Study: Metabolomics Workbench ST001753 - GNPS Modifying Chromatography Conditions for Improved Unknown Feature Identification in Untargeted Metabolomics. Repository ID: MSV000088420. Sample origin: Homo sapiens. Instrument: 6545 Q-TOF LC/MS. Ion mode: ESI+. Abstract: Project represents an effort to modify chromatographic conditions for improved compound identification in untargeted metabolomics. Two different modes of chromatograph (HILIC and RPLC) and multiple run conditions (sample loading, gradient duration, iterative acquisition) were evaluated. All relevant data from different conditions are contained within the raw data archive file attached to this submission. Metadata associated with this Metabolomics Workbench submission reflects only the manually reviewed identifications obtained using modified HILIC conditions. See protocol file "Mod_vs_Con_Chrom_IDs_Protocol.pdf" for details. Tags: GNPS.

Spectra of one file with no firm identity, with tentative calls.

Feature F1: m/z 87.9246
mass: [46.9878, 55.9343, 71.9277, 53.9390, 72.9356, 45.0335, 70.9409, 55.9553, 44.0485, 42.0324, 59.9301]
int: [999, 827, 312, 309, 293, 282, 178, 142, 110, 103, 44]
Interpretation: Reads as inorganic or metal-containing ion. (p = 0.80)

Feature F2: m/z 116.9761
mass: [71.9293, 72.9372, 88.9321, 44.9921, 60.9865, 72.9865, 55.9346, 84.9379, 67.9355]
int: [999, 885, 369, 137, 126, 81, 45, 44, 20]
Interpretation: Reads as inorganic or metal-containing ion. (p = 0.80)

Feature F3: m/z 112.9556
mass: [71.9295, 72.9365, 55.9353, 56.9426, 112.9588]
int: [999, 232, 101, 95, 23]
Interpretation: Reads as inorganic or metal-containing ion. (p = 0.80)

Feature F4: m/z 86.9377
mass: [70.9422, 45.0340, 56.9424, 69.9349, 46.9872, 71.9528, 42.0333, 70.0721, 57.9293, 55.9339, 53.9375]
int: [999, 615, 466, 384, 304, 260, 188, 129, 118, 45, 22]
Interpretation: Unknown.

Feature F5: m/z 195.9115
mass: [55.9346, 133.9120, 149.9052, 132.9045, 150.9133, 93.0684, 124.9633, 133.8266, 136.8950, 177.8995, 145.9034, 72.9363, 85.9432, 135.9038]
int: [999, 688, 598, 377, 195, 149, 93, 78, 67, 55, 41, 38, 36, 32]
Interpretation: Reads as inorganic or metal-containing ion. (p = 0.80)

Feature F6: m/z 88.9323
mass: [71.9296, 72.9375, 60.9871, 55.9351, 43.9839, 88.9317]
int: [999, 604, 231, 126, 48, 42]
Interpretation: Reads as inorganic or metal-containing ion. (p = 0.80)

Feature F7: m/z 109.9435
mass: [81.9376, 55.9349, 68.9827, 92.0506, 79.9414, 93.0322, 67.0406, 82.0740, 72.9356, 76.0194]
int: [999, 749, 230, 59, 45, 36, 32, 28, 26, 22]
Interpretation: Reads as inorganic or metal-containing ion. (p = 0.80)

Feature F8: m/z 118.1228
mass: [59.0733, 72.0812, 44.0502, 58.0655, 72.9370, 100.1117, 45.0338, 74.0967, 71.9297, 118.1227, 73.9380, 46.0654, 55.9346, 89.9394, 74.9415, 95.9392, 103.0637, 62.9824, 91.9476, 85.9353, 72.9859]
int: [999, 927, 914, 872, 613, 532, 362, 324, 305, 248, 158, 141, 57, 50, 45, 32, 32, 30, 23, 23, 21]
ion: [null, "C4H10N+ (loss of C2H6O)", "C2H6N+ (loss of C4H10O)", "C3H8N+ (loss of C3H8O)", null, "C6H14N+ (loss of H2O)", "C2H5O+ (loss of C4H11N)", "C4H12N+ (loss of C2H4O)", null, "precursor", null, "C2H8N+ (loss of C4H8O)", null, null, null, null, null, null, null, null, null]
Interpretation: [M+H]+ of C6H15NO, probably N,N-Diethylethanolamine, CCN(CC)CCO. (p = 0.84).
Ranked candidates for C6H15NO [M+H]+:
- N,N-Diethylethanolamine, CCN(CC)CCO (0.84)
- none of these (0.16)

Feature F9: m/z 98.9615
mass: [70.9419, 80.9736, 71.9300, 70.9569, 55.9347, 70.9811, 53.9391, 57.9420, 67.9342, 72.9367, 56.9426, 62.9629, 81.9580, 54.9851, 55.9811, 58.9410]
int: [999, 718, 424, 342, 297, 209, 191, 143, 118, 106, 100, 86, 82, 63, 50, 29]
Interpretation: Reads as inorganic or metal-containing ion. (p = 0.80)

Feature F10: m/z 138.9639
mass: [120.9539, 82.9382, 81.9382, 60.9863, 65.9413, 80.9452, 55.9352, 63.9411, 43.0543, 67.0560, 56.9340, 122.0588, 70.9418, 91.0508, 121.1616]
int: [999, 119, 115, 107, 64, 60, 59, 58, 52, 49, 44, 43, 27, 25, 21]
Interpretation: Reads as inorganic or metal-containing ion. (p = 0.80)

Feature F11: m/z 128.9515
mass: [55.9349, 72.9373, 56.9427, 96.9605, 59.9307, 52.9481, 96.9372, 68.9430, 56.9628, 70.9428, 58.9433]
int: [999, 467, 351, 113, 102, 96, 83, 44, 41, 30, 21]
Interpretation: Reads as inorganic or metal-containing ion. (p = 0.80)

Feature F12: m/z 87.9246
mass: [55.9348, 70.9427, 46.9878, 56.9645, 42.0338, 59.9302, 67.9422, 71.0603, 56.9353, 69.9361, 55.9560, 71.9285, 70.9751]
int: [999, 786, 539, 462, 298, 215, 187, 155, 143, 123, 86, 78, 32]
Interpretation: Reads as inorganic or metal-containing ion. (p = 0.80)

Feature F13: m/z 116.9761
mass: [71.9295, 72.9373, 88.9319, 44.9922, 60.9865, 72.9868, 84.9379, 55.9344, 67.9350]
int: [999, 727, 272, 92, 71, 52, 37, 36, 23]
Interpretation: Reads as inorganic or metal-containing ion. (p = 0.80)

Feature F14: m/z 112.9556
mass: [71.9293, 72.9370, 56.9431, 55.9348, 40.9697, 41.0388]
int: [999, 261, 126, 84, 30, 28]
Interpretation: Reads as inorganic or metal-containing ion. (p = 0.80)

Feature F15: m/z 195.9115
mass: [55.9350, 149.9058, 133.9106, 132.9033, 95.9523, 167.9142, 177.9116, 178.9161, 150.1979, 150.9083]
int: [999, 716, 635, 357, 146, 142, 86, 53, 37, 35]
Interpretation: Reads as inorganic or metal-containing ion. (p = 0.80)

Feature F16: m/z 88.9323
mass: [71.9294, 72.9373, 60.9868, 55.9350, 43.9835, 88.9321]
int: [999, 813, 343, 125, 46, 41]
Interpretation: Reads as inorganic or metal-containing ion. (p = 0.80)

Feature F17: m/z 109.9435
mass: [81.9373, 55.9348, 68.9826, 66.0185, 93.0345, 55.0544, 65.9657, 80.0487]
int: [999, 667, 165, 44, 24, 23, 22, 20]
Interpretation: Reads as inorganic or metal-containing ion. (p = 0.80)

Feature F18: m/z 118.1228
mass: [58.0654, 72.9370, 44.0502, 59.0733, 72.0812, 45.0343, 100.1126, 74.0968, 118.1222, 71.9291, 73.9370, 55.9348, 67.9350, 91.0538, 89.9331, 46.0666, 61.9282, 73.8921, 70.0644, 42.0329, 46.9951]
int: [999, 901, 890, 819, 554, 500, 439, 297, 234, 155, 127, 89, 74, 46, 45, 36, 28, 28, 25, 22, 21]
ion: ["C3H8N+ (loss of C3H8O)", null, "C2H6N+ (loss of C4H10O)", null, "C4H10N+ (loss of C2H6O)", "C2H5O+ (loss of C4H11N)", "C6H14N+ (loss of H2O)", "C4H12N+ (loss of C2H4O)", "precursor", null, null, null, null, null, null, null, null, null, null, null, null]
Interpretation: [M+H]+ of C6H15NO, probably N,N-Diethylethanolamine, CCN(CC)CCO. Class: Organonitrogen compounds. (p = 0.84).
Ranked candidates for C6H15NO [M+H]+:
- N,N-Diethylethanolamine, CCN(CC)CCO (0.84)
- none of these (0.16)

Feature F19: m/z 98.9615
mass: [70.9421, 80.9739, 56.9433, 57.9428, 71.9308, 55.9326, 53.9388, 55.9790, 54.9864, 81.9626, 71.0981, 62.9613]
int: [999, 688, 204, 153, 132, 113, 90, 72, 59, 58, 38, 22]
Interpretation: Reads as inorganic or metal-containing ion. (p = 0.80)

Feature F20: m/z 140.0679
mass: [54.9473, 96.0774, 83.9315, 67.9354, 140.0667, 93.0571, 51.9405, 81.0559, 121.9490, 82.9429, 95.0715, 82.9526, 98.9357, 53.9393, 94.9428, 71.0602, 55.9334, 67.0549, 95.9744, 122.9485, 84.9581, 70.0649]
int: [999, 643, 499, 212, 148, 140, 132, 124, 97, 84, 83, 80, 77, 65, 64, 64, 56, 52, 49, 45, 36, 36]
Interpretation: Neutral losses: CO2 to 96.0774. Small ions: 71.0602 C3H7N2+, 67.0549 C5H7+.

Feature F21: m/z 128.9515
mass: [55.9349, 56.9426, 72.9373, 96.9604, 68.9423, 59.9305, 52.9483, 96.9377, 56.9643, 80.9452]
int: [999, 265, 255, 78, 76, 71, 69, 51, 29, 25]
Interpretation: Reads as inorganic or metal-containing ion. (p = 0.80)

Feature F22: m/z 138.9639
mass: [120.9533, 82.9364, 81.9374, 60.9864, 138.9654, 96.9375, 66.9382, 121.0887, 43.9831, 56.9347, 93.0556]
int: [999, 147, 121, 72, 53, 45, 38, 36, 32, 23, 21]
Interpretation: Reads as inorganic or metal-containing ion. (p = 0.80)
